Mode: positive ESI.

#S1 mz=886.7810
m/z 545.4521[7][C35H61O4+] 547.4706[6][C35H63O4+] 575.5003[100][C37H67O4+] 577.5144[5] 597.4822[5] 599.4983[4] 825.6884[3] 842.7157[13] 857.7219[17] 869.7175[18]
Call: C56H104NO6+; most likely C56H100O6 as [M+NH4]+. No structure assigned. Class: Glycerolipids. A better scan would help confirm this. Estimated probability 0.92. Retention 586 s.

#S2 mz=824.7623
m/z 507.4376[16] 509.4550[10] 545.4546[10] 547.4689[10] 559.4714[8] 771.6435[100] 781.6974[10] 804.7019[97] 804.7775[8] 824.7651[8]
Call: Best ion formula, uncertain: C51H102NO6+. A better scan would help confirm this. Some main peaks are unassigned, so the spectrum may be mixed. Retention 591 s.

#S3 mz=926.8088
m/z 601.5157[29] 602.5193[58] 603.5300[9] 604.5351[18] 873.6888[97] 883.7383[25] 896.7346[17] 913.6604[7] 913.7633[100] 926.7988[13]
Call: Best ion formula, uncertain: C59H108NO6+. Some main peaks are unassigned, so the spectrum may be mixed. Retention 592 s.

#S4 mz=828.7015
m/z 517.4232[18][C33H57O4+] 519.4383[73][C33H59O4+] 521.4547[47][C33H61O4+] 545.4536[18][C35H61O4+] 571.4699[14][C37H63O4+] 573.4851[14][C37H65O4+] 599.4998[56][C39H67O4+] 799.6747[19][C51H91O6+ loss of CH3N] 816.7032[100] 828.7012[26][C52H94NO6+ (precursor)]
Call: Best ion formula, uncertain: C52H94NO6+. Class: Glycerolipids. Estimated probability 0.80. Retention 586 s.

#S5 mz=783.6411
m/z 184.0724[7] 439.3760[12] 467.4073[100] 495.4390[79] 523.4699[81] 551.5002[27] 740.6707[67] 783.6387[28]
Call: Best ion formula, uncertain: C48H88NaO6+. Retention 588 s.

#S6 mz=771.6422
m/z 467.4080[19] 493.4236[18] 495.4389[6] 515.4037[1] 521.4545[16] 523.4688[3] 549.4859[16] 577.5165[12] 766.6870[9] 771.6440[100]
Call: Best ion formula, uncertain: C47H88NaO6+. Retention 590 s.

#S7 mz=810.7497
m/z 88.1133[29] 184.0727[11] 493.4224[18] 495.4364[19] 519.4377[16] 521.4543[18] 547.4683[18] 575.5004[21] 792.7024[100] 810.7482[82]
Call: Best ion formula, uncertain: C50H100NO6+. Some main peaks are unassigned, so the spectrum may be mixed. Retention 588 s.

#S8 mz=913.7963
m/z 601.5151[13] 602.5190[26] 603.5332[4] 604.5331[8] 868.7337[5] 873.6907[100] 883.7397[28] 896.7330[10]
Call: Best ion formula, uncertain: C58H106NO6+. The selected precursor is its M+1 isotope peak. Retention 592 s.

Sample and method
Run type: pooled QC
Study: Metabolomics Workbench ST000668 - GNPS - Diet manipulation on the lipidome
